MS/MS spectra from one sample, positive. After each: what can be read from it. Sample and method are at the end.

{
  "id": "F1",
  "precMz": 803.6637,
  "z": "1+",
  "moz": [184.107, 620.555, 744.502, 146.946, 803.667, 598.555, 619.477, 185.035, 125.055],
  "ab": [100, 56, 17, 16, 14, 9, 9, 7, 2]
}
Best ion formula, uncertain: C45H92N2O7P+. This scan alone may not settle the call. Much of the strong signal is not assigned to this ion. Observed at 22.3 min.

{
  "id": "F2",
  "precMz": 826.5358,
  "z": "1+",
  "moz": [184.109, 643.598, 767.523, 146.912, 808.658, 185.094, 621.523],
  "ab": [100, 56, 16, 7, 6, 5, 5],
  "assignment": ["", "", "", "", "", "", "C42H69O3+"]
}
Likely the lipid PC 38:7 (C46H78NO8P, [M+Na]+). This scan alone may not settle the call. Confidence 0.73. Observed at 22.3 min.

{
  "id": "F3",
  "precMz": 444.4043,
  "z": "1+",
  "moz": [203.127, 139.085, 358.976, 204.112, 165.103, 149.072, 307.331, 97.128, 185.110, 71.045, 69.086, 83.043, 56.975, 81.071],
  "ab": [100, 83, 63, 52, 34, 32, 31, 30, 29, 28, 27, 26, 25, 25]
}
Best ion formula, uncertain: C26H54NO4+. Much of the strong signal is not assigned to this ion. Observed at 22.3 min.

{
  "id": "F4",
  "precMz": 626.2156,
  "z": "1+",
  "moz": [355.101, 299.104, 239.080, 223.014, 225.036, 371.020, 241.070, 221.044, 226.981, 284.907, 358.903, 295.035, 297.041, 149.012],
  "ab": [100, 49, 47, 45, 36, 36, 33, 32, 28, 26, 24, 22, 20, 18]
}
Reads as siloxane background ion. This scan alone may not settle the call. Confidence 0.93. Observed at 22.3 min.

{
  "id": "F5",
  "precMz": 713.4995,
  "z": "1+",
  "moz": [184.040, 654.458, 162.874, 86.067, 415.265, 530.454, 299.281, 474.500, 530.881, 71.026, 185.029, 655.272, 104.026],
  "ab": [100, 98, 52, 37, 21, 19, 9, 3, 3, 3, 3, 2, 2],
  "assignment": ["", "C35H70KNO5P+ (loss of C2H5NO)", "", "", "", "C34H60NO3+", "", "", "", "", "", "", ""]
}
A weak lead: SM 32:1;O2, C37H75N2O6P, [M+K]+. This scan alone may not settle the call. Confidence 0.67. Observed at 22.3 min.

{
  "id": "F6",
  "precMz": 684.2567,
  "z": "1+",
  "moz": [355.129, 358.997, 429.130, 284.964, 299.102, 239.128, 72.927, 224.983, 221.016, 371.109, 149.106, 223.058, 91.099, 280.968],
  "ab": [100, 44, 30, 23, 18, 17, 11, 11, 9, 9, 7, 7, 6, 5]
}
Reads as siloxane background ion. This scan alone may not settle the call. Confidence 0.93. Observed at 22.3 min.

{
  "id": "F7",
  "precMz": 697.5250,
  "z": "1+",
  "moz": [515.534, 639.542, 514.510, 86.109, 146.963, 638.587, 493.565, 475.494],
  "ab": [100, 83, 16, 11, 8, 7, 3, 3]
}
Reads as inorganic or metal-containing ion. Confidence 0.65. Observed at 22.3 min.

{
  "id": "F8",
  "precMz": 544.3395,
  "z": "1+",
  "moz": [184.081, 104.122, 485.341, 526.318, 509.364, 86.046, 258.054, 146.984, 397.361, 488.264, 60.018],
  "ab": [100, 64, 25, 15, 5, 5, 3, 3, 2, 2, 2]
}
Best ion formula, uncertain: C26H52NNaO7P+. This ion alone may not settle the call. Observed at 22.3 min.

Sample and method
Species: Homo sapiens
Acquired on: Orbitrap Eclipse
Sample: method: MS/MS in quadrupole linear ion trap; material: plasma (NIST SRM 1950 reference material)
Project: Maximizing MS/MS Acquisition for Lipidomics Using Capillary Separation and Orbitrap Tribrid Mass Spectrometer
Keywords: lipidomics, nanoLC, tribrid instrument
